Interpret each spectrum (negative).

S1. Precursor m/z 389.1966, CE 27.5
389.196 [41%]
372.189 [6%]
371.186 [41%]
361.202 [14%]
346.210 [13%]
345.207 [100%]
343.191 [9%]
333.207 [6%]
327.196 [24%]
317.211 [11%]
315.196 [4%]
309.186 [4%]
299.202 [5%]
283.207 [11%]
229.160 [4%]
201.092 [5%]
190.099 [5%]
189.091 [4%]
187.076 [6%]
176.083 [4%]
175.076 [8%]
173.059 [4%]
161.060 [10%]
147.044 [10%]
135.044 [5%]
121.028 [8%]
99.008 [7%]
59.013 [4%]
Composition C22H29O6-; not identified further.

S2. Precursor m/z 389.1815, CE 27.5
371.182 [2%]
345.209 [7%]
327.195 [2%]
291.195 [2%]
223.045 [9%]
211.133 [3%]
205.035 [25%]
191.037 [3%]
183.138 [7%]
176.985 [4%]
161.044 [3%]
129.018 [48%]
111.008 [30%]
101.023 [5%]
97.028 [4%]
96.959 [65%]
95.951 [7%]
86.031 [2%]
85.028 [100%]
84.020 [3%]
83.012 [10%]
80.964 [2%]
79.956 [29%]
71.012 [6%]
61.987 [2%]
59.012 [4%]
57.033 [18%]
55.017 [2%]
C18H29O9-; most likely C18H30O9 as [M-H]-. No structure assigned.

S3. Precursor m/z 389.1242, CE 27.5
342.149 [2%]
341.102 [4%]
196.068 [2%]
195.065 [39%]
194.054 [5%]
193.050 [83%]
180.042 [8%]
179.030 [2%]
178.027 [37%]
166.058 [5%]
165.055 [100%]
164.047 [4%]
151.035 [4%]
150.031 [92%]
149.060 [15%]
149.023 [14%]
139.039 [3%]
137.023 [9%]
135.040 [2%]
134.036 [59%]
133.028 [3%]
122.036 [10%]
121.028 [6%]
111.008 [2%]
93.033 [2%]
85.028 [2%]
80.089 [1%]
Fragments with one fitting formula: 150.031 C6H4N3O2-, 122.036 C5H4N3O-.

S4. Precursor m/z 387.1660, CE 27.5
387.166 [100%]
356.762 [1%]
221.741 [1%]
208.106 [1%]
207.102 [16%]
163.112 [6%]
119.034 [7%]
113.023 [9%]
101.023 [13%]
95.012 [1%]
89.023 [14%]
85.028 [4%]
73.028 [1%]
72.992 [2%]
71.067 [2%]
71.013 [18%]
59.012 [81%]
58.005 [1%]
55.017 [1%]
Best ion formula, uncertain: C18H27O9-. The call may need more than this one scan.

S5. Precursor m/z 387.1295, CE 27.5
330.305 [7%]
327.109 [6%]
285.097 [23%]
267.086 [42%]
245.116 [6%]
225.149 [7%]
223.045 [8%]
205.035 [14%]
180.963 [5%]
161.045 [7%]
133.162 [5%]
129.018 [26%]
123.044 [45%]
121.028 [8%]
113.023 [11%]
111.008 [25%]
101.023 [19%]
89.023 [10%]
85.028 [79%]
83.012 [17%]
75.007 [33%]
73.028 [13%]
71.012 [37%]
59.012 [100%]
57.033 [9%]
C17H23O10-; most likely C17H24O10 as [M-H]-. No structure assigned.

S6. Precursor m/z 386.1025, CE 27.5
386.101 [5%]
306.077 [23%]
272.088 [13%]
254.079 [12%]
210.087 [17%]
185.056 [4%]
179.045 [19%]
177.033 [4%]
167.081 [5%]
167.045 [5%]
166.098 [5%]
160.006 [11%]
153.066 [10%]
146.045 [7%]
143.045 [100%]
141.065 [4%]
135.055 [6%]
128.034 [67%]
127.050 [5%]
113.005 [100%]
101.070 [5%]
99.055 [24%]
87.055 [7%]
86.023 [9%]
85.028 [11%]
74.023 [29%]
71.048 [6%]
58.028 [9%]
Best ion formula, uncertain: C15H20N3O7S-.

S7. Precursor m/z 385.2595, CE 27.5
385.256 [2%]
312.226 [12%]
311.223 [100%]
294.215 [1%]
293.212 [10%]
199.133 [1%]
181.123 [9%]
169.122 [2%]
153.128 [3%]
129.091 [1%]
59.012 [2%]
Formula candidates: C21H37O6- (score 0.78, explains 47%). If C21H37O6-: peaks explained: 311.223 C18H31O4-, 293.212 C18H29O3-.

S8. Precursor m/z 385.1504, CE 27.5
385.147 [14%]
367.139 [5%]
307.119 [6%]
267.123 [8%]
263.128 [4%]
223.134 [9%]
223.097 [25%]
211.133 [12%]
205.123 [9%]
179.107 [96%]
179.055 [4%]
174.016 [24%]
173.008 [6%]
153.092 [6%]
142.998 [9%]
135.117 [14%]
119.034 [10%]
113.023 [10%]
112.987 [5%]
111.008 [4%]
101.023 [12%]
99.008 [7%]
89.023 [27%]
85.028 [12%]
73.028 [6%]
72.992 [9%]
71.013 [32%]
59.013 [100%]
Mass differences fit C6H10O5 to 223.097. Formula candidates: C19H21N4O5- (score 0.09, explains 92%).

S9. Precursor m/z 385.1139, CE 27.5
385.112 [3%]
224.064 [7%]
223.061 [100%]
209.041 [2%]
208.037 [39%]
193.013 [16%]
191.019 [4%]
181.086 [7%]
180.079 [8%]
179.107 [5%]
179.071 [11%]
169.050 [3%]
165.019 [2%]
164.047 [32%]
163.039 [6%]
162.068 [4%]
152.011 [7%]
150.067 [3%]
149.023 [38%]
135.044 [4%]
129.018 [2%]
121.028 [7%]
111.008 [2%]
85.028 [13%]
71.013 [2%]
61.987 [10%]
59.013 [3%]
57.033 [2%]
Best ion formula, uncertain: C17H21O10-. The call may need more than this one scan.

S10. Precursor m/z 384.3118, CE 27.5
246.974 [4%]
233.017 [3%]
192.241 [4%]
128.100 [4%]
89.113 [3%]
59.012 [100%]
Best ion formula, uncertain: C22H42NO4-.

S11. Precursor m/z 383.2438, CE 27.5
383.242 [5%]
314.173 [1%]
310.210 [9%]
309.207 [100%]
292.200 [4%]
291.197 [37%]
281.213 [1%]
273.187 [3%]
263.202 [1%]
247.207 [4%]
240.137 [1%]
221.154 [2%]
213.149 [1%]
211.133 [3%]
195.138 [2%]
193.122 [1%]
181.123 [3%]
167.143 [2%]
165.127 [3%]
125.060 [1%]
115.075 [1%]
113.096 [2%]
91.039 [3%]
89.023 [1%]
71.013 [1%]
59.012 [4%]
Formula candidates: C21H35O6- (score 0.84, explains 47%). The first would be C21H36O6 as [M-H]-. If C21H35O6-: main product ions: 309.207 C18H29O4-, 291.197 C18H27O3-.

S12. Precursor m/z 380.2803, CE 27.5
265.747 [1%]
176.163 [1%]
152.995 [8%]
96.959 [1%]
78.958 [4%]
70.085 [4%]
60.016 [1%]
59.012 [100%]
Best ion formula, uncertain: C22H38NO4-.

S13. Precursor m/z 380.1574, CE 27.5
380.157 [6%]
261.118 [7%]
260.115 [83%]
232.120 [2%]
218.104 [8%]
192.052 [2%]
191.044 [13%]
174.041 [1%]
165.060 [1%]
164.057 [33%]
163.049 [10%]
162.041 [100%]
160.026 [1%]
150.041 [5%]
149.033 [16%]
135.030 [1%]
Unassigned.

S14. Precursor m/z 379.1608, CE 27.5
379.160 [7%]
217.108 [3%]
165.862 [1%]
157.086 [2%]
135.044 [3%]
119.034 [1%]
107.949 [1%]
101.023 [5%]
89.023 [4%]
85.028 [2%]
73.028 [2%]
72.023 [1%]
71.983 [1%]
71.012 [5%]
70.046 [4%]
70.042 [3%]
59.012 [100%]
Best ion formula, uncertain: C16H27O10-.

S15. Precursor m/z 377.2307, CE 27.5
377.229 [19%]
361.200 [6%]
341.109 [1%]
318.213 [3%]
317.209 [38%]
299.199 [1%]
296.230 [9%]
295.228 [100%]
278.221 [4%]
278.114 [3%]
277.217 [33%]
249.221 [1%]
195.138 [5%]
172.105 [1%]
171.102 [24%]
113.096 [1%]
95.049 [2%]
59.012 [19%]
Unassigned.

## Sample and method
Study organism: Passiflora edulis
MS platform: Q Exactive
Dataset: Reference metabolome of Passiflora edulis, several tissues, redundant spectra removed
